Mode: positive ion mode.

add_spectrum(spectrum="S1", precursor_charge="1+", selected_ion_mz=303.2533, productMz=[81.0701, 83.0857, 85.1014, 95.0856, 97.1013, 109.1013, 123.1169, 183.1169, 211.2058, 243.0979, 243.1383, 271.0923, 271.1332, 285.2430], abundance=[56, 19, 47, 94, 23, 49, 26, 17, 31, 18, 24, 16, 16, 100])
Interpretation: Tentatively the lipid MG 14:0 (C17H34O4, [M+H]+). (p = 0.62). Retention time: 9.9 min.
Annotated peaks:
  81.0701 = C6H9+
  83.0857 = C6H11+
  85.1014 = C6H13+
  95.0856 = C7H11+
  97.1013 = C7H13+
  109.1013 = C8H13+
  123.1169 = C9H15+
  211.2058 = C14H27O+
  285.2430 = C17H33O3+

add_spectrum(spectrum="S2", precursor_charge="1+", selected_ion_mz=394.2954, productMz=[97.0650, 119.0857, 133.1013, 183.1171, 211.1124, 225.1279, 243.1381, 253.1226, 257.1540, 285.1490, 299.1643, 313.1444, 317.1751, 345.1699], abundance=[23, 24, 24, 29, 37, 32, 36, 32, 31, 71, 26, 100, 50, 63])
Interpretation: Tentative composition C23H40NO4+. Some main peaks are unassigned, so the spectrum may be mixed. Retention time: 9.9 min.

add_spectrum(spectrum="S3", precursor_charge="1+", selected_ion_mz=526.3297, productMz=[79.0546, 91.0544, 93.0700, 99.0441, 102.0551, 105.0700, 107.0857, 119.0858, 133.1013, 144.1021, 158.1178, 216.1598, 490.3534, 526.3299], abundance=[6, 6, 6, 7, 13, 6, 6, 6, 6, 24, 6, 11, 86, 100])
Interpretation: Tentative composition C28H49NO6P+. Another ion of the same compound would help confirm this. Retention time: 10.0 min.

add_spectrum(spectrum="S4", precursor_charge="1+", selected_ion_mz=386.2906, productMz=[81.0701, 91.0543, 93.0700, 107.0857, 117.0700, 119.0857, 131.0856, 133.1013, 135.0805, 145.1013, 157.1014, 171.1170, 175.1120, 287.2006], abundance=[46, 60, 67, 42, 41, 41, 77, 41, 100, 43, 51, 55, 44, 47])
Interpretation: Tentative composition C21H40NO5+. (p = 0.89). Retention time: 10.0 min.
Annotated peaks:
  81.0701 = C6H9+
  91.0543 = C7H7+
  93.0700 = C7H9+
  107.0857 = C8H11+
  117.0700 = C9H9+
  119.0857 = C9H11+
  131.0856 = C10H11+
  133.1013 = C10H13+
  135.0805 = C9H11O+
  145.1013 = C11H13+
  157.1014 = C12H13+
  171.1170 = C13H15+
  175.1120 = C12H15O+
  287.2006 = C19H27O2+

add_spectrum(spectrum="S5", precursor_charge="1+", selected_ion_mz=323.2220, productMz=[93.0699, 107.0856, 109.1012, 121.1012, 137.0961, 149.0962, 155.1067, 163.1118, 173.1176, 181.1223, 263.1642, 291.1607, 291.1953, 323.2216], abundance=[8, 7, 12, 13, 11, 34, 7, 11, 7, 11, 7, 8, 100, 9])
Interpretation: Tentatively the lipid FA 18:4;O2 methyl ester (C19H30O4, [M+H]+). (p = 0.55). Retention time: 10.0 min.
Annotated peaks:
  93.0699 = C7H9+
  107.0856 = C8H11+
  109.1012 = C8H13+
  121.1012 = C9H13+
  137.0961 = C9H13O+
  149.0962 = C10H13O+
  155.1067 = C9H15O2+
  163.1118 = C11H15O+
  173.1176 = C9H17O3+
  181.1223 = C11H17O2+
  263.1642 = C16H23O3+
  291.1953 = C18H27O3+
  323.2216 = precursor

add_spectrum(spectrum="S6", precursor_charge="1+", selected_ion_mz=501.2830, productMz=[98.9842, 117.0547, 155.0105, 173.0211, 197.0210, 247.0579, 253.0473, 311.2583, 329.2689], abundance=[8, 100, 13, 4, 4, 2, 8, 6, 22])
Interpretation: Tentatively the lipid LPG 16:0;O (C22H45O10P, [M+H]+). (p = 0.63). Retention time: 10.1 min.
Annotated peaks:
  98.9842 = H4O4P+
  117.0547 = C5H9O3+
  155.0105 = C3H8O5P+
  173.0211 = C3H10O6P+
  197.0210 = C5H10O6P+
  253.0473 = C8H14O7P+
  311.2583 = C19H35O3+
  329.2689 = C19H37O4+

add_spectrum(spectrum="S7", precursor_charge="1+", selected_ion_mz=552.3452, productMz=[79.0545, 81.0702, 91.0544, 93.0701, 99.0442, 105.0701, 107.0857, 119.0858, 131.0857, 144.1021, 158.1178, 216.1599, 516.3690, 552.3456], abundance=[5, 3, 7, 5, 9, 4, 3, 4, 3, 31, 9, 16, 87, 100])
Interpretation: Mass differences fit HCl to 516.3690. By mass alone: 158.1178 C8H16NO2+, 144.1021 C7H14NO2+, 99.0442 C5H7O2+, 93.0701 C7H9+, 91.0544 C7H7+, 79.0545 C6H7+. No confident formula. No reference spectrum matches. Retention time: 10.1 min.

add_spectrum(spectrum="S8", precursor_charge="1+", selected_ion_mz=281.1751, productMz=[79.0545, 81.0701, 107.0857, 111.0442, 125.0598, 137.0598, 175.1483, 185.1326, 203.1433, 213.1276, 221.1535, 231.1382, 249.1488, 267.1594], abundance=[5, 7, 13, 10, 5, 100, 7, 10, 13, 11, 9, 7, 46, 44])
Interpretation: Likely formula C16H24O4 ([M+H]+, ion C16H25O4+). (p = 0.89). Retention time: 10.1 min.
Annotated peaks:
  79.0545 = C6H7+
  81.0701 = C6H9+
  107.0857 = C8H11+
  111.0442 = C6H7O2+
  125.0598 = C7H9O2+
  137.0598 = C8H9O2+
  175.1483 = C13H19+
  185.1326 = C14H17+
  203.1433 = C14H19O+
  213.1276 = C15H17O+
  221.1535 = C14H21O2+
  231.1382 = C15H19O2+
  249.1488 = C15H21O3+
  267.1594 = C15H23O4+

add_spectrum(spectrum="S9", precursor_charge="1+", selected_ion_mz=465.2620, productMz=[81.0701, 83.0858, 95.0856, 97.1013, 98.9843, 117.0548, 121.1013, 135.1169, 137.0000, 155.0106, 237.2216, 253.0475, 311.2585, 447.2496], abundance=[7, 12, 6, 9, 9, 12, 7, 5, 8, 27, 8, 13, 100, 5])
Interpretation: Tentative composition C22H42O8P+. (p = 0.81). Retention time: 10.1 min.
Annotated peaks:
  81.0701 = C6H9+
  83.0858 = C6H11+
  95.0856 = C7H11+
  97.1013 = C7H13+
  98.9843 = H4O4P+
  117.0548 = C5H9O3+
  121.1013 = C9H13+
  135.1169 = C10H15+
  137.0000 = C3H6O4P+
  155.0106 = C3H8O5P+
  237.2216 = C16H29O+
  253.0475 = C8H14O7P+
  311.2585 = C19H35O3+

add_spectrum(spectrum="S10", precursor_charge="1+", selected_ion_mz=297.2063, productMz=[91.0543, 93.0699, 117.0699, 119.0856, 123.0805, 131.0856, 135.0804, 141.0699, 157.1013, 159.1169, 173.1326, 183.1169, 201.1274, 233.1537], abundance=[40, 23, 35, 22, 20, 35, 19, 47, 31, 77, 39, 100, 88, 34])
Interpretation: Likely formula C17H28O4 ([M+H]+, ion C17H29O4+). (p = 0.74). Retention time: 10.1 min.
Ranked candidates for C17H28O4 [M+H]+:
  COC(=O)CCCC=CCC=CCC=CCC(OC)OC (in silico), p=15%
  something else, p=85%
Annotated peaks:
  91.0543 = C7H7+
  93.0699 = C7H9+
  117.0699 = C9H9+
  119.0856 = C9H11+
  123.0805 = C8H11O+
  131.0856 = C10H11+
  135.0804 = C9H11O+
  141.0699 = C11H9+
  157.1013 = C12H13+
  159.1169 = C12H15+
  183.1169 = C14H15+
  201.1274 = C14H17O+
  233.1537 = C15H21O2+

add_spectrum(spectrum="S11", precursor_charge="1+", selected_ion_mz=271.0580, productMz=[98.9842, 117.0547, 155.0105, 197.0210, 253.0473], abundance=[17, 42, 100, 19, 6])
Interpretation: Tentative formulas, best first: C8H16O8P+, score 0.65; C13H12NaO5+, score 0.30. If right, neutral C8H15O8P, [M+H]+. If C8H16O8P+: fragments: 253.0473 C8H14O7P+, 197.0210 C5H10O6P+, 155.0105 C3H8O5P+, 117.0547 C5H9O3+, 98.9842 H4O4P+. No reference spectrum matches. Retention time: 10.2 min.

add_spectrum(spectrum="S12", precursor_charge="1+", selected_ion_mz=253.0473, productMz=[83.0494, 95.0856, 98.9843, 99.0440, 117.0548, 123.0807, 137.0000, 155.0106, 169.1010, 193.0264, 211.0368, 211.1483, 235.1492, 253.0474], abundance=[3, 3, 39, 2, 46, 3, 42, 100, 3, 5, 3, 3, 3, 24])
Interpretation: By mass alone: 117.0548 C5H9O3+. Tentative formulas, best first: C8H14O7P+, score 0.46; C13H10NaO4+, score 0.13. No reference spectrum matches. Retention time: 10.2 min.

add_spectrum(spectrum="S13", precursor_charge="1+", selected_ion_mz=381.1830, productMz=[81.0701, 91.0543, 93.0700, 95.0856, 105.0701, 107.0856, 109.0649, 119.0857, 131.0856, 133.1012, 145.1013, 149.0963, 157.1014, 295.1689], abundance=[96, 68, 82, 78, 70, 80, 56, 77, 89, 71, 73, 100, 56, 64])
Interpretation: Tentative composition C22H30KO3+. Another ion of the same compound would help confirm this. (p = 0.69). Retention time: 10.2 min.
Annotated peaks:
  81.0701 = C6H9+
  91.0543 = C7H7+
  93.0700 = C7H9+
  95.0856 = C7H11+
  105.0701 = C8H9+
  107.0856 = C8H11+
  109.0649 = C7H9O+
  119.0857 = C9H11+
  131.0856 = C10H11+
  133.1012 = C10H13+
  145.1013 = C11H13+
  149.0963 = C10H13O+
  157.1014 = C12H13+
  295.1689 = C20H23O2+

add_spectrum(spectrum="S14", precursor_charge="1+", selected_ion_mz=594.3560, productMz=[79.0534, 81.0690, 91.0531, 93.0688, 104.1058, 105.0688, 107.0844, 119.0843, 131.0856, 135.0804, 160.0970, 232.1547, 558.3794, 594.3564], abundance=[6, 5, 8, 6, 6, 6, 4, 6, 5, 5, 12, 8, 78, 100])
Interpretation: Mass differences fit HCl to 558.3794. By mass alone: 160.0970 C7H14NO3+, 135.0804 C9H11O+, 131.0856 C10H11+. No confident formula. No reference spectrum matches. Retention time: 10.2 min.

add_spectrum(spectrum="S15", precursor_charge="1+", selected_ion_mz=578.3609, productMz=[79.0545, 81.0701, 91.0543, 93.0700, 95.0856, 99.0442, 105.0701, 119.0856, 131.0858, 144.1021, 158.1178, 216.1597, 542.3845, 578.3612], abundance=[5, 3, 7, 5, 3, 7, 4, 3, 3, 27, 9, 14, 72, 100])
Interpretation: Mass differences fit HCl to 542.3845. By mass alone: 158.1178 C8H16NO2+, 144.1021 C7H14NO2+, 105.0701 C8H9+, 99.0442 C5H7O2+, 93.0700 C7H9+, 91.0543 C7H7+, 79.0545 C6H7+. No confident formula. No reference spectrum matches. Retention time: 10.2 min.

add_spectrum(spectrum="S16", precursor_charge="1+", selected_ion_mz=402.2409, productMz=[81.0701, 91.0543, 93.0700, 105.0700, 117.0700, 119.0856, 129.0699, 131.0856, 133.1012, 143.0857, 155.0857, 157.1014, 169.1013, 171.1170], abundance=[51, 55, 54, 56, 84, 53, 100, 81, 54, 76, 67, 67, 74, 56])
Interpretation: Tentative composition C21H37ClNO4+. (p = 0.64). Retention time: 10.2 min.
Annotated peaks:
  81.0701 = C6H9+
  91.0543 = C7H7+
  93.0700 = C7H9+
  105.0700 = C8H9+
  117.0700 = C9H9+
  119.0856 = C9H11+
  129.0699 = C10H9+
  131.0856 = C10H11+
  133.1012 = C10H13+
  143.0857 = C11H11+
  155.0857 = C12H11+
  157.1014 = C12H13+
  169.1013 = C13H13+
  171.1170 = C13H15+

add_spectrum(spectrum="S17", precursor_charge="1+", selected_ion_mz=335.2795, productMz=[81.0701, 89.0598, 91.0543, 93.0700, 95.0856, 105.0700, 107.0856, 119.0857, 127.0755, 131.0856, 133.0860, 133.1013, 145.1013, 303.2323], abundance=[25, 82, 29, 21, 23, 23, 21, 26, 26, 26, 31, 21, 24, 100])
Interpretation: Likely formula C18H38O5 ([M+H]+, ion C18H39O5+). Class: Organooxygen compounds. (p = 0.94). Retention time: 10.2 min.
Ranked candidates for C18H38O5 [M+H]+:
  2-[2-[2-(2-decoxyethoxy)ethoxy]ethoxy]ethanol, CCCCCCCCCCOCCOCCOCCOCCO, p=17%
  something else, p=83%
Annotated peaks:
  81.0701 = C6H9+
  91.0543 = C7H7+
  93.0700 = C7H9+
  95.0856 = C7H11+
  105.0700 = C8H9+
  107.0856 = C8H11+
  119.0857 = C9H11+
  127.0755 = C7H11O2+
  131.0856 = C10H11+
  133.1013 = C10H13+
  145.1013 = C11H13+

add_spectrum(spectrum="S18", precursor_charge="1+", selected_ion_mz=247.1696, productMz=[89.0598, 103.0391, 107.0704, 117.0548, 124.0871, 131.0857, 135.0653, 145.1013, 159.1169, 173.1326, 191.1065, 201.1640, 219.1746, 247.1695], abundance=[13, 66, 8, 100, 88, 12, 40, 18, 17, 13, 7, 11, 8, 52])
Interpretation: The ion is C16H23O2+. Retention time: 10.2 min.

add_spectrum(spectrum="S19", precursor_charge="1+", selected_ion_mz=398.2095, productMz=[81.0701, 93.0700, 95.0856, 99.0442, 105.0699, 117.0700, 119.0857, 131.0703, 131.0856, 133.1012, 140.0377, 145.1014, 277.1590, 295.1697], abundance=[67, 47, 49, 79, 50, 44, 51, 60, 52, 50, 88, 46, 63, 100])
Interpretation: By mass alone: 145.1014 C11H13+, 133.1012 C10H13+, 131.0856 C10H11+, 131.0703 C6H11O3+, 119.0857 C9H11+, 117.0700 C9H9+, 105.0699 C8H9+, 99.0442 C5H7O2+, 95.0856 C7H11+, 93.0700 C7H9+, 81.0701 C6H9+. No confident formula. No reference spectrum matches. Retention time: 10.3 min.

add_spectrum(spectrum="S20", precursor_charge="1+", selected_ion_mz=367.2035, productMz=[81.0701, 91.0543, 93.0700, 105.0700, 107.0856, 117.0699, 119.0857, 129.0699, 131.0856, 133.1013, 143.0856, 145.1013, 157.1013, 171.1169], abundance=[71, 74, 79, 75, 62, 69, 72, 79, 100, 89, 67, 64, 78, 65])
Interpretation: By mass alone: 171.1169 C13H15+, 157.1013 C12H13+, 145.1013 C11H13+, 143.0856 C11H11+, 133.1013 C10H13+, 131.0856 C10H11+, 129.0699 C10H9+, 119.0857 C9H11+, 117.0699 C9H9+, 107.0856 C8H11+, 105.0700 C8H9+, 93.0700 C7H9+, 91.0543 C7H7+, 81.0701 C6H9+. Commonly read as 91.0543 (benzyl or tropylium), though other structures fit. Tentative formulas, best first: C20H32O4P+, score 0.26. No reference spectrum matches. Retention time: 10.3 min.

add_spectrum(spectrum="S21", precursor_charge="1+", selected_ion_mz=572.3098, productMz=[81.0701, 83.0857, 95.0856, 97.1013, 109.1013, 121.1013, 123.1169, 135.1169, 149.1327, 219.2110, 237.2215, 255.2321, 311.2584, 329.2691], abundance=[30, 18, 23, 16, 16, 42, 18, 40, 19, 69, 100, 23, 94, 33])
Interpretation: Likely the lipid SQMG 16:1 (C25H46O11S, [M+NH4]+). (p = 0.79). Retention time: 10.3 min.
Annotated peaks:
  81.0701 = C6H9+
  83.0857 = C6H11+
  95.0856 = C7H11+
  97.1013 = C7H13+
  109.1013 = C8H13+
  121.1013 = C9H13+
  123.1169 = C9H15+
  135.1169 = C10H15+
  149.1327 = C11H17+
  219.2110 = C16H27+
  237.2215 = C16H29O+
  255.2321 = C16H31O2+
  311.2584 = C19H35O3+
  329.2691 = C19H37O4+

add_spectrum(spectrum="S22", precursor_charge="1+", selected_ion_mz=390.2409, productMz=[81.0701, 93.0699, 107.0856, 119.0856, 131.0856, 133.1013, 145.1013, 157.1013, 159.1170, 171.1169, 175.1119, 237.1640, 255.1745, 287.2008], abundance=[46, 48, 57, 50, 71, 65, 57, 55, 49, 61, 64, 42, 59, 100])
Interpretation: By mass alone: 171.1169 C13H15+, 159.1170 C12H15+, 157.1013 C12H13+, 145.1013 C11H13+, 133.1013 C10H13+, 131.0856 C10H11+, 119.0856 C9H11+, 107.0856 C8H11+, 93.0699 C7H9+, 81.0701 C6H9+. Tentative formulas, best first: C19H37NO5P+, score 0.17. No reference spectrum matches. Retention time: 10.3 min.

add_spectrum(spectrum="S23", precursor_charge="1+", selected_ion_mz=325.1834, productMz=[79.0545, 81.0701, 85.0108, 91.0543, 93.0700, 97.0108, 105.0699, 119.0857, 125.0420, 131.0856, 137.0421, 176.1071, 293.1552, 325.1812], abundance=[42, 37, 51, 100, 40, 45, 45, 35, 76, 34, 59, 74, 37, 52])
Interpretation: Tentative composition C18H29O3S+. Possibly formed in the source. (p = 0.69). Retention time: 10.3 min.
Annotated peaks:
  79.0545 = C6H7+
  81.0701 = C6H9+
  85.0108 = C4H5S+
  91.0543 = C7H7+
  93.0700 = C7H9+
  97.0108 = C5H5S+
  105.0699 = C8H9+
  119.0857 = C9H11+
  125.0420 = C7H9S+
  131.0856 = C10H11+
  137.0421 = C8H9S+
  325.1812 = precursor

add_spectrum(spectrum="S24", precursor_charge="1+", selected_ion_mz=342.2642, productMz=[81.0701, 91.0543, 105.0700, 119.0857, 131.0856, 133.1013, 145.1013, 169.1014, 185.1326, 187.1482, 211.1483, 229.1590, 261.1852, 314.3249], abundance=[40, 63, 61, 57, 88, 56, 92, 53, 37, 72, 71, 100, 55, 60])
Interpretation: Tentative composition C19H36NO4+. (p = 0.56). Retention time: 10.4 min.
Annotated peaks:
  81.0701 = C6H9+
  91.0543 = C7H7+
  105.0700 = C8H9+
  119.0857 = C9H11+
  131.0856 = C10H11+
  133.1013 = C10H13+
  145.1013 = C11H13+
  169.1014 = C13H13+
  185.1326 = C14H17+
  187.1482 = C14H19+
  211.1483 = C16H19+
  229.1590 = C16H21O+
  261.1852 = C17H25O2+

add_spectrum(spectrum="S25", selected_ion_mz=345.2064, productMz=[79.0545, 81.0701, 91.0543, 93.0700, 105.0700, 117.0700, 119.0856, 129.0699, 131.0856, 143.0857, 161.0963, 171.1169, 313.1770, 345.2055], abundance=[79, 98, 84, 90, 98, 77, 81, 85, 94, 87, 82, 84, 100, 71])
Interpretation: The ion is C21H29O4+. (p = 1.00). Retention time: 10.4 min.
Annotated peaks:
  79.0545 = C6H7+
  81.0701 = C6H9+
  91.0543 = C7H7+
  93.0700 = C7H9+
  105.0700 = C8H9+
  117.0700 = C9H9+
  119.0856 = C9H11+
  129.0699 = C10H9+
  131.0856 = C10H11+
  143.0857 = C11H11+
  161.0963 = C11H13O+
  171.1169 = C13H15+
  345.2055 = precursor

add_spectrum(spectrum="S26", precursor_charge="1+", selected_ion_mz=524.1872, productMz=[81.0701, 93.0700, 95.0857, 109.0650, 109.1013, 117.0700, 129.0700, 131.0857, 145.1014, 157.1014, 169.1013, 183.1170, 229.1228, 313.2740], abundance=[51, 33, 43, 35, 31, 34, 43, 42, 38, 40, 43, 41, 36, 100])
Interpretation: By mass alone: 169.1013 C13H13+, 157.1014 C12H13+, 145.1014 C11H13+, 131.0857 C10H11+, 129.0700 C10H9+, 117.0700 C9H9+, 109.1013 C8H13+, 109.0650 C7H9O+, 95.0857 C7H11+, 93.0700 C7H9+, 81.0701 C6H9+. No confident formula. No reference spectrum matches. Retention time: 10.4 min.

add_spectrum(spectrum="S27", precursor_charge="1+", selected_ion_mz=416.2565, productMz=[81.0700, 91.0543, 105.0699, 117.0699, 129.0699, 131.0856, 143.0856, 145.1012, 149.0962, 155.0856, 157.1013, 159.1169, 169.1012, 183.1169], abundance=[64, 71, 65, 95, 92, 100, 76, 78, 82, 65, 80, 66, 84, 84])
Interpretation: By mass alone: 169.1012 C13H13+, 159.1169 C12H15+, 157.1013 C12H13+, 155.0856 C12H11+, 149.0962 C10H13O+, 145.1012 C11H13+, 143.0856 C11H11+, 131.0856 C10H11+, 129.0699 C10H9+, 117.0699 C9H9+, 105.0699 C8H9+, 91.0543 C7H7+, 81.0700 C6H9+. Commonly read as 91.0543 (benzyl or tropylium), though other structures fit. Tentative formulas, best first: C21H39NO5P+, score 0.29. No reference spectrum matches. Retention time: 10.5 min.

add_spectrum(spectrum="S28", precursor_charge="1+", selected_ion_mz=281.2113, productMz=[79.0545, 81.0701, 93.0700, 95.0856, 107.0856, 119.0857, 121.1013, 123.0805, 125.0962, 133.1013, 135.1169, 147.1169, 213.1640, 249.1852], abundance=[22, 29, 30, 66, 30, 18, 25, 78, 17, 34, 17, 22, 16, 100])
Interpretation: Tentatively the lipid FA 16:3;O methyl ester (C17H28O3, [M+H]+). (p = 0.70). Retention time: 10.5 min.
Annotated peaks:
  79.0545 = C6H7+
  81.0701 = C6H9+
  93.0700 = C7H9+
  95.0856 = C7H11+
  107.0856 = C8H11+
  119.0857 = C9H11+
  121.1013 = C9H13+
  123.0805 = C8H11O+
  125.0962 = C8H13O+
  133.1013 = C10H13+
  135.1169 = C10H15+
  147.1169 = C11H15+
  213.1640 = C16H21+
  249.1852 = C16H25O2+

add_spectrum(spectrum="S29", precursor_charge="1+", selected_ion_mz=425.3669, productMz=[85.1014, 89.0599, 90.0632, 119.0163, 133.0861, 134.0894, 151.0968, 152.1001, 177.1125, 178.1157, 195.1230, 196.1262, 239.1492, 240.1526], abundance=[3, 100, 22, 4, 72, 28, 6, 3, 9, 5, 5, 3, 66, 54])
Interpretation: [M+NH4]+ of C22H46O6; probably Laureth-5, CCCCCCCCCCCCOCCOCCOCCOCCOCCO or a near isomer. Class: Organooxygen compounds. The selected precursor is its M+1 isotope peak. (p = 0.73). Retention time: 10.5 min.

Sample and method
Source given for the study: Ocean Environmental Samples
MS platform: Q Exactive
Study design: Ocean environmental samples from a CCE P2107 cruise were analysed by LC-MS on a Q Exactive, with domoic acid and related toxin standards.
Setting: ocean, CCE P2107 cruise
Method: Q Exactive
Study: 220420 CCEP2107JA EnvMetabOrbi
